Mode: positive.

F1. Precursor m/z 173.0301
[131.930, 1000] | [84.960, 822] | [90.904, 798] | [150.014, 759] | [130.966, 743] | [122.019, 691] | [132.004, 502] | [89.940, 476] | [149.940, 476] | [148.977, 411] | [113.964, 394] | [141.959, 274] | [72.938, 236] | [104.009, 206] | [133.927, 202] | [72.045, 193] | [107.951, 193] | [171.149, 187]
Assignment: Reads as inorganic or metal-containing ion. Confidence 0.80. Observed at 369 s.

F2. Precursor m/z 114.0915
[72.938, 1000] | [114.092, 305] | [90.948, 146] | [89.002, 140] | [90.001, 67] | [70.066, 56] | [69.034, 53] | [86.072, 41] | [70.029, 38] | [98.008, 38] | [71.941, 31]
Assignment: Tentative composition C6H12NO+. Much of the strong signal is not assigned to this ion. Observed at 367 s.

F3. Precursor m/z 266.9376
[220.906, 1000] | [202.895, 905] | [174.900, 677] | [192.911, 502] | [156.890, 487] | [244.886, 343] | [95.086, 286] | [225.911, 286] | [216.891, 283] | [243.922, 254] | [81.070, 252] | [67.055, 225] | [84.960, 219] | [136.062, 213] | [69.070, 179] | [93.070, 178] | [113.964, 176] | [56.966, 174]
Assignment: Reads as inorganic or metal-containing ion. Confidence 0.80. Observed at 367 s.

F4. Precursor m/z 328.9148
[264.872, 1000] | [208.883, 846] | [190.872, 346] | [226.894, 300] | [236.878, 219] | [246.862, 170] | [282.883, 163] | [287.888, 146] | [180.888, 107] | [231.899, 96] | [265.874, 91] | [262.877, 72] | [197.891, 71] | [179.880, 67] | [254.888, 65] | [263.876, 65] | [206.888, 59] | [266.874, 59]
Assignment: Reads as inorganic or metal-containing ion. Confidence 0.80. Observed at 368 s.

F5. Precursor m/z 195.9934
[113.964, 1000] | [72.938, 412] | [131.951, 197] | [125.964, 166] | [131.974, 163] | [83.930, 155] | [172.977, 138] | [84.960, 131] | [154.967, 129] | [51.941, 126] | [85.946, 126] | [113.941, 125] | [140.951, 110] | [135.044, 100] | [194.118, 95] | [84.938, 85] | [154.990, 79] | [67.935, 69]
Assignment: Reads as inorganic or metal-containing ion. Confidence 0.80. Observed at 370 s.

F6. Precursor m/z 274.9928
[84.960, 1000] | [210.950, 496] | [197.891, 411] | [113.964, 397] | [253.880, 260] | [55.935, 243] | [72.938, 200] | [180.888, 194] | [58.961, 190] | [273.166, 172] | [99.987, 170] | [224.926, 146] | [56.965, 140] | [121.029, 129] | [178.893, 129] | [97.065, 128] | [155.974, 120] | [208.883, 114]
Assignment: Reads as inorganic or metal-containing ion. Confidence 0.80. Observed at 370 s.

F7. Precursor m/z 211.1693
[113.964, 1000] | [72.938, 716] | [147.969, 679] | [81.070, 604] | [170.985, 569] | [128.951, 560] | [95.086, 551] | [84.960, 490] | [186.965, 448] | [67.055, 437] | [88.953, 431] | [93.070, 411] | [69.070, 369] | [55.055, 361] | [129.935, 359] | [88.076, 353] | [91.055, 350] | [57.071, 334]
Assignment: Tentative composition C13H23O2+. Much of the strong signal is not assigned to this ion. Observed at 370 s.

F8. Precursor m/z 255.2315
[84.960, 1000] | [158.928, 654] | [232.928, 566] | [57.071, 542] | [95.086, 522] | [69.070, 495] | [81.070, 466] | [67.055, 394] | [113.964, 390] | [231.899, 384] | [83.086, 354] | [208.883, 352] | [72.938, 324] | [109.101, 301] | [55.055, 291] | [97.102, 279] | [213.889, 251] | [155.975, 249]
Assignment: The ion is C16H31O2+. Much of the strong signal is not assigned to this ion. Observed at 370 s.

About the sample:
Species: Mus musculus
MS platform: Q Exactive
Sample metadata: extract: methanol-water (1:1); method: C8 column, positive mode, Q Exactive; latitude and longitude as deposited: 35.19 N, 97.44 W; material: heart slices
Title: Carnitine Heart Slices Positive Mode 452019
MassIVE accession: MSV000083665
